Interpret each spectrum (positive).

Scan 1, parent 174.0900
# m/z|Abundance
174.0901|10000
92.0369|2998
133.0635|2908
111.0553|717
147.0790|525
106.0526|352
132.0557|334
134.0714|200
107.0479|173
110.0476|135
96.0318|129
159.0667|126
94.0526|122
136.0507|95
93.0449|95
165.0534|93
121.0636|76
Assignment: Neutral losses: HCN to 147.0790. Low-mass fragments fit 134.0714 C7H8N3+, 132.0557 C7H6N3+. RT = 782 s

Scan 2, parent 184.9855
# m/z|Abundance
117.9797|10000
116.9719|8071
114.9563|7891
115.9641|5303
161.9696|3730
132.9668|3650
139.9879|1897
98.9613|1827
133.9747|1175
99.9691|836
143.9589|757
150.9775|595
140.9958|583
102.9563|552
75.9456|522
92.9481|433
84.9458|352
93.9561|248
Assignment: Likely inorganic or metal-containing ion. RT = 782 s

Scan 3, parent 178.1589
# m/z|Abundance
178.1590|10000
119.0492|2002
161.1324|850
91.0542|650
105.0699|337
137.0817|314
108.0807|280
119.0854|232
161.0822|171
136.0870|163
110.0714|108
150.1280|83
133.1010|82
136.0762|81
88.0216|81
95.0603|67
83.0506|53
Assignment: C12H20N+; most likely C12H19N as [M+H]+. No structure assigned. RT = 784 s.
Peak formulas, by exact mass: m/z 178.1590 precursor; m/z 161.1324 C12H17+ (NH3 lost); m/z 150.1280 C10H16N+ (C2H4 lost); m/z 133.1010 C10H13+ (C2H7N lost); m/z 119.0854 C9H11+ (C3H9N lost); m/z 108.0807 C7H10N+ (C5H10 lost); m/z 105.0699 C8H9+ (C4H11N lost); m/z 91.0542 C7H7+ (C5H13N lost)

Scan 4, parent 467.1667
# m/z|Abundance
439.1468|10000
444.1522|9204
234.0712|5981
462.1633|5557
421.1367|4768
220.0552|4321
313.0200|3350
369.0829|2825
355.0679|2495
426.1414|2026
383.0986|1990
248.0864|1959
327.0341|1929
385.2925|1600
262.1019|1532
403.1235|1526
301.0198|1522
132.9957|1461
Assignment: Likely metal adduct ion. RT = 787 s

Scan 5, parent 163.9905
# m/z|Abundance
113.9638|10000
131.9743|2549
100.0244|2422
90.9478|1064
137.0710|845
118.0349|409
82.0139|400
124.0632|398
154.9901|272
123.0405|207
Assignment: Likely iron adduct ion: FeC5H6N3+. RT = 788 s

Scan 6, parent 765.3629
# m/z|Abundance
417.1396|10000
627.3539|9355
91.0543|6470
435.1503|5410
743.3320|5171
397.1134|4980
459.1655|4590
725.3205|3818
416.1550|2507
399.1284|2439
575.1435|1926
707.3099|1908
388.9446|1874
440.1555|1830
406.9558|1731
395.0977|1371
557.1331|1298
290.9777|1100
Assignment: Low-mass fragments fit 91.0543 C7H7+. RT = 789 s

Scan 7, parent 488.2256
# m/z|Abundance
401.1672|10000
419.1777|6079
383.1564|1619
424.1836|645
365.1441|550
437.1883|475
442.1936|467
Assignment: Best ion formula, uncertain: C21H39KNO9+. This ion alone may not settle the call. Much of the strong signal is not assigned to this ion. RT = 790 s

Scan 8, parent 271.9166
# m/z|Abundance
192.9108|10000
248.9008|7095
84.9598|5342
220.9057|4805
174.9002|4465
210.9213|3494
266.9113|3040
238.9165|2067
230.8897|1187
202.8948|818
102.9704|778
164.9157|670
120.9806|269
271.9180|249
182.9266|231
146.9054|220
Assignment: Likely inorganic or metal-containing ion. RT = 792 s

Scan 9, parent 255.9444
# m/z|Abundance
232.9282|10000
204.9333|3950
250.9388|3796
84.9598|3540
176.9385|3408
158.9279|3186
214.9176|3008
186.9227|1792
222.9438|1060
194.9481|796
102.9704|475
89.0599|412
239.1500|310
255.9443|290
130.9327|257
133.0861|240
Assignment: Likely inorganic or metal-containing ion. RT = 794 s

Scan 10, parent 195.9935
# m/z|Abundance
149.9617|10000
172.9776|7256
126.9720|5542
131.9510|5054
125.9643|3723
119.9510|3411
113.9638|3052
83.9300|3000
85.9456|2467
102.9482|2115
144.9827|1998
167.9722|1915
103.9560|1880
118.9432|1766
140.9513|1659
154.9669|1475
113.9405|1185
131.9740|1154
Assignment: Likely inorganic or metal-containing ion. RT = 794 s

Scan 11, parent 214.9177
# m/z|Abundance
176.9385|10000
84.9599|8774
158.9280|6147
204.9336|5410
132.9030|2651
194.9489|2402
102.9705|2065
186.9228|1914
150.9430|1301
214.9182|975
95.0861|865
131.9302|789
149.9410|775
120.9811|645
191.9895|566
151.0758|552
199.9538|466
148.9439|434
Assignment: Likely inorganic or metal-containing ion. RT = 794 s

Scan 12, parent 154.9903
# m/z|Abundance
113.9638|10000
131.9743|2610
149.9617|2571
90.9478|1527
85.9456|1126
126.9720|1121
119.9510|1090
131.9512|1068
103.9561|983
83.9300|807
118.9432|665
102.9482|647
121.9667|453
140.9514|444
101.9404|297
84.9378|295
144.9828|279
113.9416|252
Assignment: Likely inorganic or metal-containing ion. RT = 795 s

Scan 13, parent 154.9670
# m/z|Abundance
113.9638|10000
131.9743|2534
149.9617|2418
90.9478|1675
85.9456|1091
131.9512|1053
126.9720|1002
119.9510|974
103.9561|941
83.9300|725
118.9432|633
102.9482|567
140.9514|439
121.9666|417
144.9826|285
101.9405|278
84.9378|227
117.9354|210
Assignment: Likely inorganic or metal-containing ion. RT = 795 s

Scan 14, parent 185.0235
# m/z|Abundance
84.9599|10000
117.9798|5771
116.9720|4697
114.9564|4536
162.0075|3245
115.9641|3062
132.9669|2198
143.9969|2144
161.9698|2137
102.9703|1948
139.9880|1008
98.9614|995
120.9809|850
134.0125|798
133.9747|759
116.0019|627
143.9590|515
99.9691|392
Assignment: Likely inorganic or metal-containing ion. RT = 796 s

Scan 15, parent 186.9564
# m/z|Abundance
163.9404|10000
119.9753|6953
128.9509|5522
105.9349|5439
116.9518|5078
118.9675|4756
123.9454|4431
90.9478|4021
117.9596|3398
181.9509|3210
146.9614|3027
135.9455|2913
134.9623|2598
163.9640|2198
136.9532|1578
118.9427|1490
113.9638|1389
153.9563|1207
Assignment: Likely inorganic or metal-containing ion. RT = 802 s

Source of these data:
Source given for the study: environmental samples
Instrument: Q Exactive
Study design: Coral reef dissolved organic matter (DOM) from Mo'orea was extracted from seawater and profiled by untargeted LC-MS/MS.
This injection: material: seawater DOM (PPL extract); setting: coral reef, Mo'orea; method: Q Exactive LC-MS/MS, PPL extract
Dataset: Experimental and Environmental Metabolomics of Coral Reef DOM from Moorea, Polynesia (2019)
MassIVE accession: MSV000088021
